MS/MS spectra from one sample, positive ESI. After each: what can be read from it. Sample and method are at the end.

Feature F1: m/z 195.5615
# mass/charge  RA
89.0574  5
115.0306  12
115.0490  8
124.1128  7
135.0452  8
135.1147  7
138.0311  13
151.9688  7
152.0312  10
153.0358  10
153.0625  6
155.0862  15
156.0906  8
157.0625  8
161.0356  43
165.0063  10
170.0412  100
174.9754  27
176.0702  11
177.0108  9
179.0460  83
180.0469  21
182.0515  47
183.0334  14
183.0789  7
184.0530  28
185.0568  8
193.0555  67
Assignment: No confident formula. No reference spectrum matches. Retention time: 373 s.

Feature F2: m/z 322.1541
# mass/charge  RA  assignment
106.0619  5
116.0508  4
123.0091  6
134.0585  100  C8H8NO+
135.0605  7
158.0620  5
175.0678  6
177.1021  4
178.0103  5
185.0116  5
187.0229  5
189.0767  4
189.1019  7  C11H13N2O+
190.1117  6
197.0140  4
205.0991  11  C16H13+
223.7942  6
263.1389  6
265.1986  4
266.1086  5
270.1343  8
270.8915  5
270.9219  12
281.0712  6
290.0846  5
299.0882  5
316.7314  4
322.1515  32  precursor
Assignment: C19H20N3O2+; most likely C19H19N3O2 as [M+H]+. No structure assigned. A better scan would help confirm this. Retention time: 283 s.
Ranked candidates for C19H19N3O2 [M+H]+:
CNc1ccccc1C(=O)N1CCOC(c2cccc(C#N)c2)C1 (in silico) (0.12)
not listed (0.88)

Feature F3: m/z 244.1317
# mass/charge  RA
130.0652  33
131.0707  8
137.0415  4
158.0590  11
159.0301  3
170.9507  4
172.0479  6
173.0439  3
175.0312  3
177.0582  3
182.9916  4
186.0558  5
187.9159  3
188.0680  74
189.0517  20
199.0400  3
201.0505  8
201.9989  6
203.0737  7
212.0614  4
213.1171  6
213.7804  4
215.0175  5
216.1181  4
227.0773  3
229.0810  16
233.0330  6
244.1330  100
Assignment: Ion formula probably C15H18NO2+. A better scan would help confirm this. Retention time: 320 s.

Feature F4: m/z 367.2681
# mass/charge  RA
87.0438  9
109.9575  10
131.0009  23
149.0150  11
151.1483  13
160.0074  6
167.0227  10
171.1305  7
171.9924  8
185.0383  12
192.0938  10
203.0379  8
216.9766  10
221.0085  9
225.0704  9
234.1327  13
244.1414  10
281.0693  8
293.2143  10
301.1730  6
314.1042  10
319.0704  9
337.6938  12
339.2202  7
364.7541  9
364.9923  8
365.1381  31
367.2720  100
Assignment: Low-mass fragments fit 151.1483 C11H19+, 87.0438 C4H7O2+. No confident formula. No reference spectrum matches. Retention time: 624 s.

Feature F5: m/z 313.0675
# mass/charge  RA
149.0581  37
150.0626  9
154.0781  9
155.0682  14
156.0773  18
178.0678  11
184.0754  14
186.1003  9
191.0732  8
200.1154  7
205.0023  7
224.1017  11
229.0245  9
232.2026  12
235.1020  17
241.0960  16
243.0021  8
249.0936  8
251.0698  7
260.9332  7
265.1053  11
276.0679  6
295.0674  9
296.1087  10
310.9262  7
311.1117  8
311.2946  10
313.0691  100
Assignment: No confident formula. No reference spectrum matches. Retention time: 223 s.

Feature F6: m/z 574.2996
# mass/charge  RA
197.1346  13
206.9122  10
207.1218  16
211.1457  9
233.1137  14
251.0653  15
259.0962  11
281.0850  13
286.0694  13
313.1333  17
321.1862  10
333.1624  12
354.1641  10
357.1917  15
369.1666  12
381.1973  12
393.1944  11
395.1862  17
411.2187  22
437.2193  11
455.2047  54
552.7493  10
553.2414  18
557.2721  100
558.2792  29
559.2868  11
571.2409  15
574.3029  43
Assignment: Precursor loses NH3 to 557.2721. No confident formula. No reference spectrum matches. Retention time: 418 s.

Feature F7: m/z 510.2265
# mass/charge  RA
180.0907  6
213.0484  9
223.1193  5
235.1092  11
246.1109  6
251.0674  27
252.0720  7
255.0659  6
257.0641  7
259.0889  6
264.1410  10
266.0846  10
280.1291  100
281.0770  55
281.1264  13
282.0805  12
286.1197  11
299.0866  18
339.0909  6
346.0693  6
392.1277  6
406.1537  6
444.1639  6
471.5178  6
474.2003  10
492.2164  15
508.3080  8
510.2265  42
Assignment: Precursor loses H2O to 492.2164, 2 H2O to 474.2003. Candidate ion formulas, none certain: C24H36N3O7S+ 0.13. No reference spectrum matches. Retention time: 376 s.

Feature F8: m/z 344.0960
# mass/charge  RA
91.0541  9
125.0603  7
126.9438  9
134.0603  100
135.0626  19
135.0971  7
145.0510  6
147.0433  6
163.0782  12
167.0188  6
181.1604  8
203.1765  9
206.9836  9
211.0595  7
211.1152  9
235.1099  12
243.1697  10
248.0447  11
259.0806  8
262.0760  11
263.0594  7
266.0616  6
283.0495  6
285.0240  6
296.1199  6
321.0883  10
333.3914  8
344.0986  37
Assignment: Low-mass fragments fit 125.0603 C7H9O2+, 91.0541 C7H7+. No confident formula. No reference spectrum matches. Retention time: 136 s.

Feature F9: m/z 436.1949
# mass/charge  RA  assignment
135.1158  4  C10H15+
145.0368  6
172.0761  12  C11H10NO+
174.0804  5
177.0570  13
193.0527  6
202.0834  38
203.0876  6
219.0167  9
219.0616  8
225.1169  6
226.0844  11  C14H12NO2+
236.0968  7
237.0261  4
256.0822  5  C11H14NO6+
256.1339  75  C16H18NO2+
257.1338  6
258.1118  8  C15H16NO3+
261.0759  8  C14H13O5+
274.1435  15  C16H20NO3+
275.1492  8  C13H23O6+
321.0547  5
360.0805  6
366.1006  5
393.0883  11
395.1220  5
422.2296  5
436.1943  100  precursor
Assignment: Ion formula probably C22H30NO8+. A better scan would help confirm this. Retention time: 101 s.

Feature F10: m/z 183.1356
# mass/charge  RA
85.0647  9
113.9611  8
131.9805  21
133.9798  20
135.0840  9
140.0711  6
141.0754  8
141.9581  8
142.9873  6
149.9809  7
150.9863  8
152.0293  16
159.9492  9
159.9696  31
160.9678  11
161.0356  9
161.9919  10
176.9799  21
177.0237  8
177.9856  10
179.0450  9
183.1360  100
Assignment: No confident formula. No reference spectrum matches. Retention time: 198 s.

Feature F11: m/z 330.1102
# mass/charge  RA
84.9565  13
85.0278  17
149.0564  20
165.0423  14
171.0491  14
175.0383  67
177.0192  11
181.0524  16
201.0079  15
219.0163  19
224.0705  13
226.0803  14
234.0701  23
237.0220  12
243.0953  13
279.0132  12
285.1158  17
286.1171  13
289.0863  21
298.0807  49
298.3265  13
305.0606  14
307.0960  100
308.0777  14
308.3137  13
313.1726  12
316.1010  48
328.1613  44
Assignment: Precursor loses CH4O to 298.0807, CO2 to 286.1171. No confident formula. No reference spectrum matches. Retention time: 173 s.

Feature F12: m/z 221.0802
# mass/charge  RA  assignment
110.1060  6
117.0675  10
118.9991  7
128.0627  14
136.1200  8
149.1333  5
160.1172  5
161.0551  5
162.0316  5
173.0149  5
174.9798  9
176.9793  5
178.9530  8
185.0457  6
188.0472  8
189.0393  5
193.1124  6
198.9619  8
199.0323  6
199.9928  5
200.0661  5
200.8996  8
202.1683  9
203.0224  6
203.0702  100  C12H11O3+ loss of H2O
211.0647  6
214.1179  5
219.0871  8
Assignment: Ion formula probably C12H13O4+. Retention time: 167 s.

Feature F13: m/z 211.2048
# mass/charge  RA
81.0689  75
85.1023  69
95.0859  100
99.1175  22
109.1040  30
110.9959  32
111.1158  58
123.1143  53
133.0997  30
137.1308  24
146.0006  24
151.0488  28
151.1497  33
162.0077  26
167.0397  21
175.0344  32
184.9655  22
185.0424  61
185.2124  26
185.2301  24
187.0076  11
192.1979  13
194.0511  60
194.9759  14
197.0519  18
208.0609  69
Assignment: Ion formula probably C14H27O+. Much of the strong signal is not assigned to this ion. Retention time: 539 s.

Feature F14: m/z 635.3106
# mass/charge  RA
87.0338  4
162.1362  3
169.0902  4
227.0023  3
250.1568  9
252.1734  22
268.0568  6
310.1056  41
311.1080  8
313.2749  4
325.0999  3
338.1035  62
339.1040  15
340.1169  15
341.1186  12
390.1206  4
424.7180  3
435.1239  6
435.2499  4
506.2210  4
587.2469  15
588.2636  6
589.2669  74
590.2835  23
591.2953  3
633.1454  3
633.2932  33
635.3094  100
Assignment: Precursor loses CH3NO to 590.2835, C2H6O to 589.2669. No confident formula. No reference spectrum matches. Retention time: 672 s.

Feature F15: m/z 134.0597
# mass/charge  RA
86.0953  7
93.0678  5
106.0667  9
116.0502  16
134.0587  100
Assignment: C8H8NO+; most likely C8H7NO as [M+H]+. No structure assigned. Retention time: 134 s.

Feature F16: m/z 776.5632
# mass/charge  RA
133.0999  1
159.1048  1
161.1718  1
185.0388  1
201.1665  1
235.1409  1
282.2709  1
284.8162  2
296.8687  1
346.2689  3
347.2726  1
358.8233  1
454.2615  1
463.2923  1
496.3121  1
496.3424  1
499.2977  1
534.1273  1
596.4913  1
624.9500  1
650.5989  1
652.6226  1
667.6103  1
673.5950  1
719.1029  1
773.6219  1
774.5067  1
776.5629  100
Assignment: Ion formula C43H79NNaO9+; adduct and structure open. This ion alone may not settle the call. Retention time: 750 s.

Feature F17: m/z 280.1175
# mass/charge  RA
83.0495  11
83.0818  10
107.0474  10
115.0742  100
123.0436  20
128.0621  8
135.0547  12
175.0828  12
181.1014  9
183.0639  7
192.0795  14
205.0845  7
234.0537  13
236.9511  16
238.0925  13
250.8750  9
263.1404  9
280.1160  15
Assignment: Candidate ion formulas, none certain: C14H18NO5+ 0.78. Top candidate: [M+H]+ of C14H17NO5. Under C14H18NO5+: fragments: 205.0845 C12H13O3+, 183.0639 C9H11O4+, 123.0436 C7H7O2+, 115.0742 C6H11O2+, 107.0474 C7H7O+, 83.0495 C5H7O+. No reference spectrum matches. Retention time: 276 s.

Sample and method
Species: Citrus sinensis
Mass spectrometer: maXis 4G
Preparation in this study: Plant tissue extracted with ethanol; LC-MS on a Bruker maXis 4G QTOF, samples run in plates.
This injection: health: Sick; genotype: rootstock: Swingle; hlb disease rating: 3.5; material: Roots; strain: Hamlin
Study: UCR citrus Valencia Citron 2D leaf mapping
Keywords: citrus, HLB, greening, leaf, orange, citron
